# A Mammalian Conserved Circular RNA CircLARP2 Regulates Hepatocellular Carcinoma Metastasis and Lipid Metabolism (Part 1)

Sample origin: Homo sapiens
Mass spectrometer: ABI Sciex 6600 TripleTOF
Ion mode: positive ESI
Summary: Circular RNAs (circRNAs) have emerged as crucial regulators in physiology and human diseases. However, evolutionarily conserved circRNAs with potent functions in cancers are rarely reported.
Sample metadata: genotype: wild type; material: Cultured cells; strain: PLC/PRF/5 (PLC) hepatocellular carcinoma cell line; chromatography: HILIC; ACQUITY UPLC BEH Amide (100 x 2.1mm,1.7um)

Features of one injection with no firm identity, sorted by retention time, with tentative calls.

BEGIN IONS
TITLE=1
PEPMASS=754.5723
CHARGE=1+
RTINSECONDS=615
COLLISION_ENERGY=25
754.5724 5 C43H81NO7P+ precursor
613.5189 2
184.0728 100 C5H15NO4P+
124.9996 2
86.0968 4
END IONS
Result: Tentative composition C43H81NO7P+.

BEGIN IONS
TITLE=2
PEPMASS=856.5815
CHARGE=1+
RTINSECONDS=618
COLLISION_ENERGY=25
856.5800 37 C48H84NNaO8P+ precursor
797.5067 47
673.5145 100 C36H75NaO7P+ loss of C12H9NO
651.5329 10
513.2368 3
469.2683 1
184.0727 2
146.9814 29 C2H5NaO4P+
95.0858 1
86.0967 18 C5H12N+
END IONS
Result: A weak lead: PC 40:6, C48H84NO8P, [M+Na]+. Estimated probability 0.61.

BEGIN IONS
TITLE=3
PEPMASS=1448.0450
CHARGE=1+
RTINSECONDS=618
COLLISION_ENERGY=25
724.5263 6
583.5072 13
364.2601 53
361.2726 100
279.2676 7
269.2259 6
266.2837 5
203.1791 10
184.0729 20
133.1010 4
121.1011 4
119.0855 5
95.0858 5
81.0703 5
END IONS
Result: Ion formula C82H149N2O14P2+; adduct and structure open. Another ion of the same compound would help confirm this.

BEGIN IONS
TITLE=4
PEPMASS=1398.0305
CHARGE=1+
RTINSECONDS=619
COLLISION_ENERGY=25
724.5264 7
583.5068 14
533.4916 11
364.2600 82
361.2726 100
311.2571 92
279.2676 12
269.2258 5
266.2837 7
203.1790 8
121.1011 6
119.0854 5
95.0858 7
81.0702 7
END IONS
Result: By mass alone: 121.1011 C9H13+, 119.0854 C9H11+, 95.0858 C7H11+, 81.0702 C6H9+. No confident formula. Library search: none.

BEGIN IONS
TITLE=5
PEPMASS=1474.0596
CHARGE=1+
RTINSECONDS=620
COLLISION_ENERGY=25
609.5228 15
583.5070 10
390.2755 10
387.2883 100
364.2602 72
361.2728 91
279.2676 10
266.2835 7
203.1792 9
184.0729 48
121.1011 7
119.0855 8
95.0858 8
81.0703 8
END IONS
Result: By mass alone: 121.1011 C9H13+, 119.0855 C9H11+, 95.0858 C7H11+, 81.0703 C6H9+. No confident formula. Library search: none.

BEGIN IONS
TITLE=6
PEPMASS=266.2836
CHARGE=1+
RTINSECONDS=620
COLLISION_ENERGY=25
266.2834 100 C18H36N+ precursor
84.0812 2 C5H10N+ loss of C13H26
83.0858 1 C6H11+ loss of C12H25N
END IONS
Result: Ion formula C18H36N+; adduct and structure open. Possibly formed in the source. Estimated probability 1.00.

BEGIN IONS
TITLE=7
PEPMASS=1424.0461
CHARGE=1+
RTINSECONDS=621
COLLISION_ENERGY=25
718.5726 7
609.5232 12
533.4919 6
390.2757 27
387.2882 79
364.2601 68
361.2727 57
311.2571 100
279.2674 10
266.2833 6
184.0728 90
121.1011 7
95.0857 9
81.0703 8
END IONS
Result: By mass alone: 121.1011 C9H13+, 95.0857 C7H11+, 81.0703 C6H9+. No confident formula. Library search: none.

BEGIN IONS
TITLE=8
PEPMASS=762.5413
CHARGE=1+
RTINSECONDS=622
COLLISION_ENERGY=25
385.2727 38
378.2759 12 C19H41NO4P+
280.2996 3
186.0774 10
185.0764 25
184.0728 100 C5H15NO4P+
131.0855 2
119.0855 2
95.0857 2
93.0702 2
91.0545 2
86.0968 3
81.0703 2
79.0546 2
END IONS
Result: Tentative composition C44H77NO7P+. Estimated probability 0.78. The spectrum may be mixed.

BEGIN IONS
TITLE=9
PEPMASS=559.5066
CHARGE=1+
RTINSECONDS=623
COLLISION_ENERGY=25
559.5073 40 C37H67O3+ precursor
305.2831 42 C21H37O+
135.1166 49 C10H15+
123.1167 29 C9H15+
121.1011 61 C9H13+
109.1013 59 C8H13+
107.0857 36 C8H11+
97.1014 42 C7H13+
97.0650 33 C6H9O+
95.0857 100 C7H11+
93.0701 41 C7H9+
83.0859 51 C6H11+
81.0702 92 C6H9+
81.0339 29 C5H5O+
END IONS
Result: Tentative composition C37H67O3+. Estimated probability 0.59.

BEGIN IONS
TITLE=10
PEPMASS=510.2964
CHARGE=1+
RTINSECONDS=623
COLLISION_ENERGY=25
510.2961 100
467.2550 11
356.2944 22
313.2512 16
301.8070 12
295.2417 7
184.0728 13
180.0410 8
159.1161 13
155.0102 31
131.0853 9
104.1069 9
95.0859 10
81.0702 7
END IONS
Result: By mass alone: 131.0853 C10H11+, 104.1069 C5H14NO+, 95.0859 C7H11+, 81.0702 C6H9+. Commonly read as 104.1069 (choline), though other structures fit. No confident formula. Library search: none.

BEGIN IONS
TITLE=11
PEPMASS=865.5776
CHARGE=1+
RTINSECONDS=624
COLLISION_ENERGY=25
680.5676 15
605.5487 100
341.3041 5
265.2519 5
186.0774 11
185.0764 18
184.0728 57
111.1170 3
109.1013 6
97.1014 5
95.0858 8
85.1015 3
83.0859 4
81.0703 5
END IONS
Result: By mass alone: 109.1013 C8H13+, 97.1014 C7H13+, 95.0858 C7H11+, 81.0703 C6H9+. No confident formula. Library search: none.

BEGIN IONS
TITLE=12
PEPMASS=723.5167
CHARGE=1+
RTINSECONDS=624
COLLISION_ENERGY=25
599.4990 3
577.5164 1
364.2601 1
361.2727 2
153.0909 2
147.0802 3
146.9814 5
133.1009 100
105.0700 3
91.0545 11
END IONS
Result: By mass alone: 133.1009 C10H13+, 91.0545 C7H7+. No confident formula. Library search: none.

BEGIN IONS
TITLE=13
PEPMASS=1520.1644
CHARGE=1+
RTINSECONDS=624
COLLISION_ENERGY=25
1520.1589 3 C84H165N2O16P2+ precursor
760.5827 20
198.0885 2
184.0726 100 C5H15NO4P+
124.9997 2
104.1071 1
86.0967 4
END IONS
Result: Probably PC 34:1, C42H82NO8P, as [2M+H]+. Another ion of the same compound would help confirm this. Estimated probability 0.76.

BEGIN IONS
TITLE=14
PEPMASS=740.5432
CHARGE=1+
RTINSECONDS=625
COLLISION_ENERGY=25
681.4818 7
599.5022 4 C39H67O4+ loss of C6H7NO3
427.3393 3
409.3300 4
239.2363 4
184.0730 7
171.1010 10 C9H15O3+
153.0907 15 C9H13O2+
147.0803 4
146.9813 3
133.1009 100 C10H13+
91.0545 9 C7H7+
86.0968 2
85.0651 4
END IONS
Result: Tentative composition C45H74NO7+. Estimated probability 0.68.
Structure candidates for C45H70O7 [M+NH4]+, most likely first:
CCCCCCCCCCCCCCCC(=O)OCC(O)C1OC(c2ccc(CCC)cc2)OC2C(CCC)OC(c3ccc(CCC)cc3)OC12 (in silico), p=0.12
CCCCCCCCCCCCCCCC(=O)OC(CO)C1OC(c2ccc(CCC)cc2)OC2C(CCC)OC(c3ccc(CCC)cc3)OC12 (in silico), p=0.03
something else, p=0.85

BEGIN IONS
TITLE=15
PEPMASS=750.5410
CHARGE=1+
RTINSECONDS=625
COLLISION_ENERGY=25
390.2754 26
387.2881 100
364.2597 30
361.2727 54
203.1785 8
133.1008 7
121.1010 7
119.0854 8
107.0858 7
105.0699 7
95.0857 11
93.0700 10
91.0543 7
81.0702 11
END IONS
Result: Ion formula C43H77NO7P+; adduct and structure open.

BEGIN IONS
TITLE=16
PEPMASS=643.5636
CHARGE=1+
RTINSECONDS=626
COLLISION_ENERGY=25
643.5643 100 C42H75O4+ precursor
191.1790 6 C14H23+
135.1166 6 C10H15+
123.1167 6 C9H15+
121.1011 8 C9H13+
109.1012 11 C8H13+
107.0856 8 C8H11+
97.1013 8 C7H13+
95.0858 18 C7H11+
93.0701 12 C7H9+
85.1015 8 C6H13+
83.0859 7 C6H11+
81.0703 13 C6H9+
79.0546 6 C6H7+
END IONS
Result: Tentative composition C42H75O4+.

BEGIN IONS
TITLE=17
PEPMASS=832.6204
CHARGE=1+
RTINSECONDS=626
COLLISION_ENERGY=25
832.6148 6 C49H87NO7P+ precursor
773.5048 1
649.5154 2
184.0728 100 C5H15NO4P+
124.9997 2
86.0968 4 C5H12N+
END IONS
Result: Tentative composition C49H87NO7P+. Estimated probability 0.87.

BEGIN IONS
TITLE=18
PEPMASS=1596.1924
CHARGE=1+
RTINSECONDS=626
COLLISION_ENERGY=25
1596.1917 3 C90H169N2O16P2+ precursor
862.6291 2
836.6136 8
760.5833 8
734.5677 2
198.0885 2
185.0763 1
184.0727 100 C5H15NO4P+
124.9997 1
104.1071 1
86.0967 4
END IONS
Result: Tentative composition C90H169N2O16P2+.

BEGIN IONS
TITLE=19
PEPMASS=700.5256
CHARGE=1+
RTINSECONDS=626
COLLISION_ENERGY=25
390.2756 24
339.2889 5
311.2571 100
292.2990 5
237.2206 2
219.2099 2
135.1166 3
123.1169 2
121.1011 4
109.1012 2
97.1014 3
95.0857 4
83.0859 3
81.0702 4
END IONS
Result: Ion formula C39H75NO7P+; adduct and structure open.

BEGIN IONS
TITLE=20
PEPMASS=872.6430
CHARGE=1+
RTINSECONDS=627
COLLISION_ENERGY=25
872.6432 26 C48H90NO12+ precursor
710.5931 1
548.5388 17 C36H70NO2+
532.5435 7
530.5283 13 C36H68NO+
518.5280 3
284.2942 3
282.2784 10 C18H36NO+
264.2678 100 C18H34N+
252.2679 10 C17H34N+
184.0730 1
97.0286 1
91.0391 1
85.0288 2
END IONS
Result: A weak lead: Hex2Cer 36:1;O2, C48H91NO13, [M+H-H2O]+. Estimated probability 0.55.

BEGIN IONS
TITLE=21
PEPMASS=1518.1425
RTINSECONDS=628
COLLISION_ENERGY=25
1518.1437 5 C82H164N2NaO16P2+ precursor
784.5765 3
783.5676 3
782.5632 3
760.5830 5
758.5659 6
757.5600 3
504.3437 3
478.3283 4
198.0885 5
185.0764 5
184.0728 100
146.9814 4 C2H5NaO4P+
86.0967 7 C5H12N+
END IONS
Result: Probably PC 33:0, C41H82NO8P, as [2M+Na]+. Another ion of the same compound would help confirm this. Estimated probability 0.86.

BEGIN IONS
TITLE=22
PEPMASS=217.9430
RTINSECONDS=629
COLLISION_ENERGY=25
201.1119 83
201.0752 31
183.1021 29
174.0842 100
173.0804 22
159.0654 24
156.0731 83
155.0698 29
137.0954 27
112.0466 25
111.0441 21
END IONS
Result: No confident formula. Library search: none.

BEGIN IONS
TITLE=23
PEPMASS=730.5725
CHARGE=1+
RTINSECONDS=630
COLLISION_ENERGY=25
730.5722 4 C41H81NO7P+ precursor
589.5167 3
184.0728 100 C5H15NO4P+
124.9998 2
86.0968 4
END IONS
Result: Tentative composition C41H81NO7P+.

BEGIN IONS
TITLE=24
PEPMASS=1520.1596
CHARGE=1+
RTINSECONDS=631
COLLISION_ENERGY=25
1520.1581 4 C84H165N2O16P2+ precursor
774.5978 1
760.5828 23
198.0884 2
184.0727 100 C5H15NO4P+
124.9997 1
86.0967 3
END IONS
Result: Probably PC 34:1, C42H82NO8P, as [2M+H]+. Another ion of the same compound would help confirm this. Estimated probability 0.87.

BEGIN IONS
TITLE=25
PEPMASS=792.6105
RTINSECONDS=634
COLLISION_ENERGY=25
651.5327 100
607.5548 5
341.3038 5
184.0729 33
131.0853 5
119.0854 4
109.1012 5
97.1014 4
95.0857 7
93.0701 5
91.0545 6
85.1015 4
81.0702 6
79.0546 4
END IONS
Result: By mass alone: 95.0857 C7H11+, 91.0545 C7H7+, 81.0702 C6H9+. No confident formula. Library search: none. The spectrum may be mixed.

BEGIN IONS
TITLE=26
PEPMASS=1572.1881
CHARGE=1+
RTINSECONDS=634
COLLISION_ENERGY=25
1572.1887 3 C88H169N2O16P2+ precursor
786.5980 21
198.0884 2
185.0762 1
184.0727 100 C5H15NO4P+
124.9997 2
104.1071 1
86.0967 4
END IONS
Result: Lipid PC 36:2 (C44H84NO8P, [2M+H]+); chains and positions are not fixed. Another ion of the same compound would help confirm this. Estimated probability 0.90.

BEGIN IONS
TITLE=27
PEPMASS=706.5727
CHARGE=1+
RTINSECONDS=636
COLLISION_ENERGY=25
706.5729 4 C39H81NO7P+ precursor
184.0728 100 C5H15NO4P+
124.9998 1
86.0968 3
END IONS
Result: Likely formula C39H80NO7P ([M+H]+, ion C39H81NO7P+). Likely class: Glycerophospholipids. Estimated probability 0.89.

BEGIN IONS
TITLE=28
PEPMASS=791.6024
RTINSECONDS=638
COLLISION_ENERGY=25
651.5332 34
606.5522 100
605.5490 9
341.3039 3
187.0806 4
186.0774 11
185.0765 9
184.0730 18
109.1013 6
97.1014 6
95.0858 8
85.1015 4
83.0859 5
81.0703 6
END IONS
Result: By mass alone: 109.1013 C8H13+, 97.1014 C7H13+, 95.0858 C7H11+, 81.0703 C6H9+. No confident formula. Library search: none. The spectrum may be mixed.

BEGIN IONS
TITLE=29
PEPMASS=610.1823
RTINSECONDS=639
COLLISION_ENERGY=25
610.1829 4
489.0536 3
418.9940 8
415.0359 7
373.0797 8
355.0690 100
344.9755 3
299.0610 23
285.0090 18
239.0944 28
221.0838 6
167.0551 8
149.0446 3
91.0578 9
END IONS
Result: Reads as siloxane background ion. Estimated probability 0.95.
